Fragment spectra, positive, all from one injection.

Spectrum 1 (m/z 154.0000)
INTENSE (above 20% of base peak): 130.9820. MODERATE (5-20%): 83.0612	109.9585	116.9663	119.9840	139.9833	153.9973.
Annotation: Reads as inorganic or metal-containing ion. Confidence 0.80. Retention 0.1 min.

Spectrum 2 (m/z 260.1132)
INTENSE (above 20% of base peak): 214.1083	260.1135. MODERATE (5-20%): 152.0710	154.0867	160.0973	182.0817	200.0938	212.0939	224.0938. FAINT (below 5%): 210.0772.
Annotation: C11H18NO6+; most likely C11H17NO6 as [M+H]+. No structure assigned. A better scan would help confirm this. Confidence 0.90. Retention 1.5 min.
Assigned peaks: m/z 260.1135 C11H18NO6+ precursor | m/z 214.1083 C10H16NO4+ | m/z 210.0772 C10H12NO4+ | m/z 182.0817 C9H12NO3+ | m/z 160.0973 C7H14NO3+ | m/z 154.0867 C8H12NO2+ | m/z 152.0710 C8H10NO2+

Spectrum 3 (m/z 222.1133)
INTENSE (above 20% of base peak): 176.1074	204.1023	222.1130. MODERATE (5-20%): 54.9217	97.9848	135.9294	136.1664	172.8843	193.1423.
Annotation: C12H16NO3+; most likely C12H15NO3 as [M+H]+. No structure assigned. Confidence 0.81. Retention 2.9 min.
Assigned peaks: m/z 222.1130 C12H16NO3+ precursor | m/z 204.1023 C12H14NO2+ | m/z 176.1074 C11H14NO+

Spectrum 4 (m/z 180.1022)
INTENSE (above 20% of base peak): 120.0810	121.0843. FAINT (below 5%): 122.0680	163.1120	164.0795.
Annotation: C10H14NO2+; most likely C10H13NO2 as [M+H]+. No structure assigned. Some main peaks are unassigned, so the spectrum may be mixed. Retention 3.4 min.

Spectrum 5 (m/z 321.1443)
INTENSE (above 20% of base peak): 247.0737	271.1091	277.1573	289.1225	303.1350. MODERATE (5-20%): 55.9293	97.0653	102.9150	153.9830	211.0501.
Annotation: Precursor loses H2O to 303.1350. Small ions: 97.0653 C6H9O+. No formula scored well. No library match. Retention 3.7 min.

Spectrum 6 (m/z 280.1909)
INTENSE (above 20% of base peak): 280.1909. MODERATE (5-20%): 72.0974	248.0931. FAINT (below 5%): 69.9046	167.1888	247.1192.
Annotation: Tentative composition C16H26NO3+. Retention 3.9 min.

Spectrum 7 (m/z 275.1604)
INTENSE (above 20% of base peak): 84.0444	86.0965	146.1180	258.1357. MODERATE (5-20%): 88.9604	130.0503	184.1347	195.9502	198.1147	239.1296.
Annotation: Precursor loses C5H7NO3 to 146.1180. Formula candidates: C12H23N2O5+ (49% of fragment height). Top candidate: [M+H]+ of C12H22N2O5. If C12H23N2O5+: fragments: 146.1180 C7H16NO2+, 130.0503 C5H8NO3+, 86.0965 C5H12N+, 84.0444 C4H6NO+. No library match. Retention 4.0 min.

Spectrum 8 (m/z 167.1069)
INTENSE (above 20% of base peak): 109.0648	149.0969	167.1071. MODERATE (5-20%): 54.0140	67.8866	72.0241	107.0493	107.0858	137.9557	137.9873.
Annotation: Precursor loses H2O to 149.0969, C2H4O2 to 107.0858. Small ions: 149.0969 C10H13O+, 107.0858 C8H11+, 107.0493 C7H7O+. No formula scored well. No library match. Retention 5.0 min.

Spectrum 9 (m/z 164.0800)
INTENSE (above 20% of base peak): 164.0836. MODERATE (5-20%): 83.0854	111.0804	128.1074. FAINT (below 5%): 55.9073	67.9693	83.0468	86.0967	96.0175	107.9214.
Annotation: Precursor loses C5H8 to 96.0175. No formula scored well. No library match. Retention 5.8 min.

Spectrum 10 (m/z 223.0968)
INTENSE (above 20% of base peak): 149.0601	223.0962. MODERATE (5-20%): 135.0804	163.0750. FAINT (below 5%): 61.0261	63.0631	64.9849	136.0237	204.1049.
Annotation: Tentative composition C12H15O4+. The call may need more than this one scan. Confidence 0.83. Retention 6.2 min.
Assigned peaks: m/z 223.0962 C12H15O4+ precursor | m/z 163.0750 C10H11O2+ | m/z 149.0601 C9H9O2+ | m/z 135.0804 C9H11O+

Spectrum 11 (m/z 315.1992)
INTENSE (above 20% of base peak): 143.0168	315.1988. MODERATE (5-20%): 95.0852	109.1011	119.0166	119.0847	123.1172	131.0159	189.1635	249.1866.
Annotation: Formula candidates: C17H31O3S+ (62% of fragment height). If C17H31O3S+: assigned ions: 249.1866 C16H25O2+, 189.1635 C14H21+, 143.0168 C6H7O2S+, 131.0159 C5H7O2S+, 123.1172 C9H15+, 119.0166 C4H7O2S+, 109.1011 C8H13+, 95.0852 C7H11+. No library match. Retention 6.3 min.

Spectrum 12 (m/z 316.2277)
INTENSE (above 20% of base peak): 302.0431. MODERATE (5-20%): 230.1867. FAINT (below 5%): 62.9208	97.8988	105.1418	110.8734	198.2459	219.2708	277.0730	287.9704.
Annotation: Tentative composition C20H30NO2+. A better scan would help confirm this. Some main peaks are unassigned, so the spectrum may be mixed. Retention 6.6 min.

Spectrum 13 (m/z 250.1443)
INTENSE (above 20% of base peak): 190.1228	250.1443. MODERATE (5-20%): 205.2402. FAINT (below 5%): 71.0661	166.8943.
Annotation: Tentative composition C14H20NO3+. Confidence 0.88. Retention 7.2 min.
Assigned peaks: m/z 250.1443 C14H20NO3+ precursor | m/z 190.1228 C12H16NO+

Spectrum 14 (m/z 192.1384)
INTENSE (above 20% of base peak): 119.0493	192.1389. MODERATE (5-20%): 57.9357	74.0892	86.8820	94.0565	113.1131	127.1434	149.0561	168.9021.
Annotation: Composition C12H18NO+; not identified further. Retention 8.3 min.

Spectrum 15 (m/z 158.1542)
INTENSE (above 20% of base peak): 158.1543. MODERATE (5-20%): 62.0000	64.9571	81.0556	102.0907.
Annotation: C9H20NO+; most likely C9H19NO as [M+H]+. No structure assigned. Retention 9.8 min.

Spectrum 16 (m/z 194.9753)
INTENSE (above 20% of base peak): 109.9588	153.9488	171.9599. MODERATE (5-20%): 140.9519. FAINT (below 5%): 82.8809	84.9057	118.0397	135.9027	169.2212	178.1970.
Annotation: Reads as inorganic or metal-containing ion. Confidence 0.80. Retention 15.1 min.

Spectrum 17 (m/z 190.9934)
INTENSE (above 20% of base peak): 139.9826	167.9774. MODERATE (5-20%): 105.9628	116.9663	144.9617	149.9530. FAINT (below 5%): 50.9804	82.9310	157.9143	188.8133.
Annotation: Reads as inorganic or metal-containing ion. Confidence 0.80. Retention 15.9 min.

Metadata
Listed for the study as a whole: Synechococcus, environmental samples
Instrument: LTQ Orbitrap Elite
Preparation in this study: Solid-phase extraction (PPL) of dissolved organic matter; LC-MS/MS on LTQ Orbitrap Elite in positive mode.
This injection: material: algal extract; method: LTQ Orbitrap Elite, positive mode, MS2
Title: DOM Interlab-LC-MS 2021 Lab 04
